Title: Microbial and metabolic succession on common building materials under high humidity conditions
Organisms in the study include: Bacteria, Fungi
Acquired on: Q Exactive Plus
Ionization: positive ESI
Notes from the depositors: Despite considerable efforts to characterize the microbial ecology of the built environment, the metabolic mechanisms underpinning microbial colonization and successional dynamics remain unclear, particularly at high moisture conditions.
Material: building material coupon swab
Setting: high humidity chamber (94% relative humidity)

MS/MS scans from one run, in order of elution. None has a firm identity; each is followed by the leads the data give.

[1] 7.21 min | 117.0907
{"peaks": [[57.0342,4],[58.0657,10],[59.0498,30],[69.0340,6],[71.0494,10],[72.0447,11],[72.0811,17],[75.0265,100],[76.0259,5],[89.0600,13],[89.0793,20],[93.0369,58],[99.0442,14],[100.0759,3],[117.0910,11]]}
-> Likely formula C6H12O2 ([M+H]+, ion C6H13O2+). Some main peaks are unassigned, so the spectrum may be mixed.

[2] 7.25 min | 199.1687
{"peaks": [[55.0549,7,"C4H7+ loss of C8H16O2"],[69.0340,7,"C4H5O+ loss of C8H18O"],[69.0704,100,"C5H9+ loss of C7H14O2"],[74.0969,17],[81.0703,7,"C6H9+ loss of C6H14O2"],[83.0860,9,"C6H11+ loss of C6H12O2"],[93.0703,14,"C7H9+ loss of C5H14O2"],[95.0860,6,"C7H11+ loss of C5H12O2"],[107.0855,15,"C8H11+ loss of C4H12O2"],[111.0804,7,"C7H11O+ loss of C5H12O"],[111.1168,42,"C8H15+ loss of C4H8O2"],[121.1017,3],[125.0959,22,"C8H13O+ loss of C4H10O"],[135.0803,54],[153.0903,12],[163.0757,7],[181.0859,9],[181.1220,3]]}
-> Likely formula C12H22O2 ([M+H]+, ion C12H23O2+).

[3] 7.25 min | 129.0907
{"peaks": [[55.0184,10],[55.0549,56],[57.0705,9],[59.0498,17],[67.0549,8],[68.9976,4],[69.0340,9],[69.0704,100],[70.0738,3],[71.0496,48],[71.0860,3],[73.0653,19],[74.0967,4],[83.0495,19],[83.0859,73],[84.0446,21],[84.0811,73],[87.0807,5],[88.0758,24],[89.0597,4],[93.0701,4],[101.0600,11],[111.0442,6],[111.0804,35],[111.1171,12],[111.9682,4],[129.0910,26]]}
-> Precursor loses H2O to 111.0804, CH2O2 to 83.0859, C2H6O to 83.0495, C2H4O2 to 69.0704. By mass alone: 111.0804 C7H11O+, 101.0600 C5H9O2+, 88.0758 C4H10NO+, 87.0807 C5H11O+, 84.0811 C5H10N+, 84.0446 C4H6NO+, 83.0859 C6H11+, 83.0495 C5H7O+, 73.0653 C4H9O+, 71.0496 C4H7O+, 69.0704 C5H9+, 69.0340 C4H5O+, 67.0549 C5H7+, 59.0498 C3H7O+, 57.0705 C4H9+, 55.0549 C4H7+, 55.0184 C3H3O+. Often a marker: 84.0811 (lysine or pipecolate immonium), 84.0446 (glutamate or glutamine fragment); isomers are possible. No formula scored well. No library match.

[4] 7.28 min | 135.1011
{"peaks": [[59.0497,5,"C3H7O+ loss of C3H8O2"],[69.0339,3],[73.0652,100,"C4H9O+ (*CCOCC)"],[89.0600,20,"C4H9O2+ loss of C2H6O"],[95.0493,5],[107.0492,7],[107.0854,5]]}
-> [M+H]+ of C6H14O3, probably 2-(2-Ethoxyethoxy)ethanol, CCOCCOCCO. Class: Organooxygen compounds.
Candidates for C6H14O3 [M+H]+, with the chance of each: 2-(2-Ethoxyethoxy)ethanol, CCOCCOCCO, p=80%; not listed, p=20%

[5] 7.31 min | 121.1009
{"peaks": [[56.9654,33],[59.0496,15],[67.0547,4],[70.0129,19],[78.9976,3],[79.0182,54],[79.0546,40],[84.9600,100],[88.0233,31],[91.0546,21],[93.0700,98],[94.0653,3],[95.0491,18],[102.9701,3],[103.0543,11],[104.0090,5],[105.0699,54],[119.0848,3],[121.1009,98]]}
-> The ion is C9H13+. This scan alone may not settle the call.

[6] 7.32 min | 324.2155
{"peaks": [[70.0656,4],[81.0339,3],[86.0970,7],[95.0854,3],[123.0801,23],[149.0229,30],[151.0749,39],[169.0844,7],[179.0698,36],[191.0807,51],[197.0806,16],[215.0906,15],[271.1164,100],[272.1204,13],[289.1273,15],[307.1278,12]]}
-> The ion is C18H30NO4+. Some main peaks are unassigned, so the spectrum may be mixed.

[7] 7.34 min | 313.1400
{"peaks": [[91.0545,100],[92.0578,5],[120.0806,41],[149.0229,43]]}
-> By mass alone: 120.0806 C8H10N+, 91.0545 C7H7+. Often a marker: 120.0806 (phenylalanine immonium), 91.0545 (benzyl or tropylium); isomers are possible. No formula scored well. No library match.

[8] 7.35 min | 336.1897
{"peaks": [[70.0654,7,"C4H8N+"],[86.0968,60,"C5H12N+"],[88.9966,4],[90.0226,3],[93.0699,4,"C7H9+"],[113.9384,4],[114.0911,7,"C6H12NO+"],[120.0806,100,"C8H10N+"],[121.0844,4],[143.1176,88,"C7H15N2O+ loss of C10H11NO3"],[149.0229,15,"C8H5O3+ loss of C9H21N3O"],[166.0861,22,"C9H12NO2+ loss of C8H14N2O2"],[177.1017,16,"C10H13N2O+ loss of C7H13NO3"]]}
-> [M+H]+ of C17H25N3O4; a weak lead is Gly-Leu-Phe, CC(C)CC(NC(=O)CN)C(=O)NC(Cc1ccccc1)C(=O)O or something close to it.
Candidates for C17H25N3O4 [M+H]+, with the chance of each: Gly-Leu-Phe, CC(C)CC(NC(=O)CN)C(=O)NC(Cc1ccccc1)C(=O)O, p=29%; Gly-Phe-Leu, CC(C)CC(NC(=O)C(Cc1ccccc1)NC(=O)CN)C(=O)O, p=5%; Gly-Phe-Ile, CCC(C)C(NC(=O)C(Cc1ccccc1)NC(=O)CN)C(=O)O, p=5%; Gly-Ile-Phe, CCC(C)C(NC(=O)CN)C(=O)NC(Cc1ccccc1)C(=O)O, p=5%; not listed, p=56%

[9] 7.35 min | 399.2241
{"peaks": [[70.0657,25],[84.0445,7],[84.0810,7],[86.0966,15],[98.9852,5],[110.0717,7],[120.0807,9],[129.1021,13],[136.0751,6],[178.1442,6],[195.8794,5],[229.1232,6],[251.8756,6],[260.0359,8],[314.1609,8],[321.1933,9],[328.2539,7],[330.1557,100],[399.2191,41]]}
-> By mass alone: 129.1021 C6H13N2O+, 120.0807 C8H10N+, 86.0966 C5H12N+, 84.0810 C5H10N+, 84.0445 C4H6NO+, 70.0657 C4H8N+. Often a marker: 70.0657 (proline immonium); isomers are possible. No formula scored well. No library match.

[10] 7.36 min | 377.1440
{"peaks": [[69.0339,5,"C4H5O+"],[70.0656,41,"C4H8N+"],[72.0814,11,"C4H10N+"],[86.0967,35,"C5H12N+"],[99.0442,6,"C5H7O2+"],[120.0805,16,"C8H10N+"],[183.1492,5],[185.1641,19],[217.1353,7],[229.1541,19],[243.0868,100],[244.0899,10],[263.1388,18,"C14H19N2O3+ loss of C3H2N2O3"],[359.1342,6,"C17H19N4O5+ loss of H2O"],[377.1436,44,"C17H21N4O6+ (precursor)"]]}
-> Tentatively Riboflavin, Cc1cc2nc3c(=O)[nH]c(=O)nc-3n(CC(O)C(O)C(O)CO)c2cc1C (C17H20N4O6, [M+H]+). Class: Pteridines and derivatives.
Candidates for C17H20N4O6 [M+H]+, with the chance of each: Riboflavin, Cc1cc2nc3c(=O)[nH]c(=O)nc-3n(CC(O)C(O)C(O)CO)c2cc1C, p=57%; Cc1cccc2c1nc1c(=O)n(C)c(=O)nc-1n2CC(O)C(O)C(O)CO, p=11%; Cc1cc2nc3[nH]c(=O)n(CC(O)C(O)C(O)CO)c(=O)c3nc2cc1C, p=11%; Cc1cc2nc(-c3nnco3)c(=O)n(CC(O)C(O)C(O)CO)c2cc1C, p=8%; not listed, p=13%

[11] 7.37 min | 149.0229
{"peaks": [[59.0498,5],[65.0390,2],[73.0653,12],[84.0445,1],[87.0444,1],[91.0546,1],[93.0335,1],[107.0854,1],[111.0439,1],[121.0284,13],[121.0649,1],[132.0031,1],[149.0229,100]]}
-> The ion is C8H5O3+.

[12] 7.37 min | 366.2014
{"peaks": [[60.0451,5,"C2H6NO+"],[70.0655,7,"C4H8N+"],[84.0813,3],[86.0967,28,"C5H12N+"],[87.0555,6,"C3H7N2O+"],[88.0762,4],[120.0806,70,"C8H10N+"],[121.0845,3],[132.1017,5,"C6H14NO2+"],[162.0909,5,"C10H12NO+"],[166.0861,5,"C9H12NO2+"],[173.1277,100,"C8H17N2O2+ loss of C10H11NO3"],[174.1312,3],[201.1227,4],[207.1129,31,"C11H15N2O2+ loss of C7H13NO3"],[219.1336,17,"C9H19N2O4+ loss of C9H9NO"],[223.2260,3],[300.1417,3],[335.9046,3]]}
-> [M+H]+ of C18H27N3O5; a weak lead is Ser-Leu-Phe, CC(C)CC(NC(=O)C(N)CO)C(=O)NC(Cc1ccccc1)C(=O)O or something close to it.
Candidates for C18H27N3O5 [M+H]+, with the chance of each: Ser-Leu-Phe, CC(C)CC(NC(=O)C(N)CO)C(=O)NC(Cc1ccccc1)C(=O)O, p=26%; Ser-Ile-Phe, CCC(C)C(NC(=O)C(N)CO)C(=O)NC(Cc1ccccc1)C(=O)O, p=7%; not listed, p=67%

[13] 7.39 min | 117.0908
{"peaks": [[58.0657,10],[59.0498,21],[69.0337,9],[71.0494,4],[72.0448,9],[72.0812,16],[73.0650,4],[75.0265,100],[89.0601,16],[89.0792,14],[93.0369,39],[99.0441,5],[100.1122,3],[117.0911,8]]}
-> The ion is C6H13O2+. Possibly formed in the source. Some main peaks are unassigned, so the spectrum may be mixed.

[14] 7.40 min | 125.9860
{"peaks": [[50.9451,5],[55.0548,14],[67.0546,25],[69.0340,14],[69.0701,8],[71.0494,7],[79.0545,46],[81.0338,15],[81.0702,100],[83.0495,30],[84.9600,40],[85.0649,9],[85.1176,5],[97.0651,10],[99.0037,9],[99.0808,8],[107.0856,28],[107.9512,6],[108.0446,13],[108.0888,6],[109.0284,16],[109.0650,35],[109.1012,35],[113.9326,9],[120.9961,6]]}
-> No formula scored well. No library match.

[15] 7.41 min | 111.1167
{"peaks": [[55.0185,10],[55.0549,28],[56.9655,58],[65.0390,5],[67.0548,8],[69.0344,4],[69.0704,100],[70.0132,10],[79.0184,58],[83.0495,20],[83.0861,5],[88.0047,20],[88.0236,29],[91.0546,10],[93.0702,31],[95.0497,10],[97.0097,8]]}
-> The ion is C8H15+. This scan alone may not settle the call.

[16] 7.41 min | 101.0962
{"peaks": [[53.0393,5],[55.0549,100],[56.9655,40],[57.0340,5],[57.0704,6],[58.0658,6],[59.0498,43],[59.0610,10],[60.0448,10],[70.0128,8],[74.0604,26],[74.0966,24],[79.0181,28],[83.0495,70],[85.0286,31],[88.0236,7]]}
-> Ion formula probably C6H13O+. This scan alone may not settle the call.

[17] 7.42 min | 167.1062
{"peaks": [[59.0496,3],[73.0653,9,"C4H9O+ loss of C6H6O"],[79.0547,7,"C6H7+ loss of C4H8O2"],[81.0703,7,"C6H9+ loss of C4H6O2"],[84.9600,35],[89.0599,8],[93.0700,14,"C7H9+ loss of C3H6O2"],[95.0857,7,"C7H11+ loss of C3H4O2"],[107.0855,24,"C8H11+ loss of C2H4O2"],[109.0649,6,"C7H9O+ loss of C3H6O"],[111.0205,6],[121.0648,4],[121.1010,100,"C9H13+ loss of CH2O2"],[122.1043,6],[123.1167,6,"C9H15+ loss of CO2"],[125.0960,5,"C8H13O+ loss of C2H2O"],[139.0750,9,"C8H11O2+ loss of C2H4"],[139.1112,23,"C9H15O+ loss of CO"],[149.0228,22],[149.0957,16,"C10H13O+ loss of H2O"],[149.1322,3],[151.0960,6],[167.1063,23,"C10H15O2+ (precursor)"]]}
-> Likely formula C10H14O2 ([M+H]+, ion C10H15O2+).
Candidates for C10H14O2 [M+H]+, with the chance of each: C=C(C)C1CC(=O)C2(C)OC2C1, p=35%; Nepetalactone, CC1=COC(=O)C2C(C)CCC12, p=11%; Wine lactone, CC1=CC2OC(=O)C(C)C2CC1, p=7%; not listed, p=47%

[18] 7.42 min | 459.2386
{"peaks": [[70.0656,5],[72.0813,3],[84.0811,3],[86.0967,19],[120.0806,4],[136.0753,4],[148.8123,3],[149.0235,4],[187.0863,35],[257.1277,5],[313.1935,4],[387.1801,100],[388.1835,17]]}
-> By mass alone: 86.0967 C5H12N+, 70.0656 C4H8N+. Often a marker: 86.0967 (leucine or isoleucine immonium); isomers are possible. No formula scored well. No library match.

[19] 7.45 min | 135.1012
{"peaks": [[59.0497,4],[73.0652,100,"C4H9O+ (*CCOCC)"],[74.0687,3],[89.0600,21,"C4H9O2+ loss of C2H6O"],[95.0495,3],[107.0491,7]]}
-> [M+H]+ of C6H14O3, probably 2-(2-Ethoxyethoxy)ethanol, CCOCCOCCO. Class: Organooxygen compounds.
Candidates for C6H14O3 [M+H]+, with the chance of each: 2-(2-Ethoxyethoxy)ethanol, CCOCCOCCO, p=80%; not listed, p=20%
